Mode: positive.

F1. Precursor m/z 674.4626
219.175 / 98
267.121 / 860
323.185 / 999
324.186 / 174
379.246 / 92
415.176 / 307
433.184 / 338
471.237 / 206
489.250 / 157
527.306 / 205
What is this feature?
[M+NH4]+ of C39H60O8, probably CC(C)(C)c1cc(CCC(=O)OCC(CO)(CO)COC(=O)CCc2cc(C(C)(C)C)c(O)c(C(C)(C)C)c2)cc(C(C)(C)C)c1O. Elutes at 8.0 min.
Peaks: 433.184 C23H29O8+; 379.246 C22H35O5+; 323.185 C18H27O5+; 267.121 C14H19O5+
Possible structures for C39H60O8 [M+NH4]+ (probability): CC(C)(C)c1cc(CCC(=O)OCC(CO)(CO)COC(=O)CCc2cc(C(C)(C)C)c(O)c(C(C)(C)C)c2)cc(C(C)(C)C)c1O 0.78; not listed 0.22

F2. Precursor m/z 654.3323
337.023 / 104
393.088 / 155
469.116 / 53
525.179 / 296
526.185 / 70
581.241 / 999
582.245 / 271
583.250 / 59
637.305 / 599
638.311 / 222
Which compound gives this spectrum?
Precursor loses NH3 to 637.305. Tentative formulas, best first: C29H52NO15+ (score 0.36, explains 96%). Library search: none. Elutes at 8.1 min.

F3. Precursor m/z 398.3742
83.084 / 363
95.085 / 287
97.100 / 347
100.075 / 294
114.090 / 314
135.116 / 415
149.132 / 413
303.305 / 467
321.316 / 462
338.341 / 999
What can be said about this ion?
Fragments with one fitting formula: 149.132 C11H17+, 135.116 C10H15+, 97.100 C7H13+, 95.085 C7H11+, 83.084 C6H11+. No formula scored well. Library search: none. Elutes at 9.1 min.

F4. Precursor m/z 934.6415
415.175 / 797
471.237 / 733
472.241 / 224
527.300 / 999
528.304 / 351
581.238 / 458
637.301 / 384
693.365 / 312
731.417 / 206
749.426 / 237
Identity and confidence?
Ion formula probably C56H88NO10+. A better scan would help confirm this. Elutes at 9.4 min.
Peaks: 749.426 C44H61O10+; 637.301 C36H45O10+; 581.238 C32H37O10+; 471.237 C27H35O7+

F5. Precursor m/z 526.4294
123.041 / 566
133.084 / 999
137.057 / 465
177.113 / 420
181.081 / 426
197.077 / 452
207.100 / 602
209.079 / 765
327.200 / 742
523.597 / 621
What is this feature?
Ion formula probably C27H60NO8+. This spectrum alone may not be enough to confirm it. Elutes at 9.8 min.

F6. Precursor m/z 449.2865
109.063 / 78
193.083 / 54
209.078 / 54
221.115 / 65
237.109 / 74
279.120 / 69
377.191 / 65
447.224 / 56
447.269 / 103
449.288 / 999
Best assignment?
Ion formula C24H42NaO6+; adduct and structure open. Another ion of the same compound would help confirm this. Elutes at 9.8 min.
Peaks: 449.288 precursor; 377.191 C19H30NaO6+ (C5H12 lost); 279.120 C13H20NaO5+; 221.115 C13H17O3+; 193.083 C9H14NaO3+; 109.063 C7H9O+

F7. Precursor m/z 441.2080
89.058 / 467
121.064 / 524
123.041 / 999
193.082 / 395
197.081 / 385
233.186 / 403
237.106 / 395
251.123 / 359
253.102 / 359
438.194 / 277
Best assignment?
Fragments with one fitting formula: 89.058 C4H9O2+. Often a marker: 89.058 (polyethylene glycol unit); isomers are possible. No formula scored well. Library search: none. Elutes at 10.2 min.

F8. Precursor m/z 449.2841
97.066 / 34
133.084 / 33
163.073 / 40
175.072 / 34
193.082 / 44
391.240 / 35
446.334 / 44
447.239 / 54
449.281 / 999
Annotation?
C24H42NaO6+; most likely C24H42O6 as [M+Na]+. No structure assigned. Another ion of the same compound would help confirm this. Elutes at 10.7 min.
Peaks: 449.281 precursor; 391.240 C21H36NaO5+ (C3H6O lost); 193.082 C9H14NaO3+; 175.072 C9H12NaO2+

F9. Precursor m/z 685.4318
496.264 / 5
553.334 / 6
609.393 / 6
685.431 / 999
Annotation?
Ion formula probably C42H63NaO4P+. Another ion of the same compound would help confirm this. Elutes at 10.9 min.
Peaks: 685.431 precursor; 553.334 C32H51NaO4P+

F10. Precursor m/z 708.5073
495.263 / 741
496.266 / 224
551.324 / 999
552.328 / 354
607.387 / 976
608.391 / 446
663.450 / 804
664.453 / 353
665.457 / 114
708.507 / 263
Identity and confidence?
Precursor loses C2H7N to 663.450. Tentative formulas, best first: C37H76NO7P2+ (score 0.15, explains 99%). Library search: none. Elutes at 10.9 min.

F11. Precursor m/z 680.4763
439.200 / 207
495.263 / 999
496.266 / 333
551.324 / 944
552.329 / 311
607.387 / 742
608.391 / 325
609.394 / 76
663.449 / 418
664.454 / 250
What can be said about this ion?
[M+NH4]+ of C42H63O4P, probably Tris(2,4-di-tert-butylphenyl)phosphate, CC(C)(C)c1ccc(OP(=O)(Oc2ccc(C(C)(C)C)cc2C(C)(C)C)Oc2ccc(C(C)(C)C)cc2C(C)(C)C)c(C(C)(C)C)c1. Elutes at 10.9 min.
Peaks: 663.449 C42H64O4P+ (NH3 lost); 607.387 C38H56O4P+ (C4H11N lost); 551.324 C34H48O4P+; 495.263 C30H40O4P+; 439.200 C26H32O4P+
Possible structures for C42H63O4P [M+NH4]+ (probability): Tris(2,4-di-tert-butylphenyl)phosphate, CC(C)(C)c1ccc(OP(=O)(Oc2ccc(C(C)(C)C)cc2C(C)(C)C)Oc2ccc(C(C)(C)C)cc2C(C)(C)C)c(C(C)(C)C)c1 0.80; not listed 0.20

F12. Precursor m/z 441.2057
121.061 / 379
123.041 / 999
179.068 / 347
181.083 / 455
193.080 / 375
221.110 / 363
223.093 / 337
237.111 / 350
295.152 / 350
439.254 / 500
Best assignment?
C20H34NaO9+; most likely C20H34O9 as [M+Na]+. No structure assigned. A better scan would help confirm this. Elutes at 11.2 min.
Peaks: 237.111 C13H17O4+; 223.093 C10H16NaO4+; 193.080 C9H14NaO3+; 179.068 C10H11O3+; 123.041 C5H8NaO2+; 121.061 C6H10NaO+

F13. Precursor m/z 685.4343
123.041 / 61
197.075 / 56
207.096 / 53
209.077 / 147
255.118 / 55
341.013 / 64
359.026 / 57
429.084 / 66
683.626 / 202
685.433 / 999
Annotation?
Likely siloxane background ion. A better scan would help confirm this. Elutes at 11.3 min.

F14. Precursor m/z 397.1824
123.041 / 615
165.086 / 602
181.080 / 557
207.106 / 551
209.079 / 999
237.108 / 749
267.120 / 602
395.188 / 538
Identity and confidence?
C18H30NaO8+; most likely C18H30O8 as [M+Na]+. No structure assigned. A better scan would help confirm this. Elutes at 11.9 min.
Peaks: 237.108 C11H18NaO4+; 209.079 C11H13O4+; 165.086 C8H14NaO2+; 123.041 C5H8NaO2+

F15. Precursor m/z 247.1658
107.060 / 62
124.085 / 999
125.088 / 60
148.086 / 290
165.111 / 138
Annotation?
Ion formula probably C12H19N6+. Elutes at 12.1 min.
Peaks: 165.111 C8H13N4+ (C4H6N2 lost); 148.086 C8H10N3+ (C4H9N3 lost); 124.085 C6H10N3+; 107.060 C6H7N2+

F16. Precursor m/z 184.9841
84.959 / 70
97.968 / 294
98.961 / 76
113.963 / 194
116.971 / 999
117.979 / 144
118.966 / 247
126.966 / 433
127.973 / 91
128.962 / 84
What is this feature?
Likely inorganic or metal-containing ion. Elutes at 12.2 min.

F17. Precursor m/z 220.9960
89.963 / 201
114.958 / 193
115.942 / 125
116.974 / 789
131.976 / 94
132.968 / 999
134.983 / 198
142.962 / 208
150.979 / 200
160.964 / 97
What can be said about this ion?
Likely inorganic or metal-containing ion. Elutes at 12.2 min.

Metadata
Organism: Homo sapiens
MS platform: maXis
Run details: material: urine; treatment: storage in freezer for 3 months
Study: Urine Storage Study 5.16.22
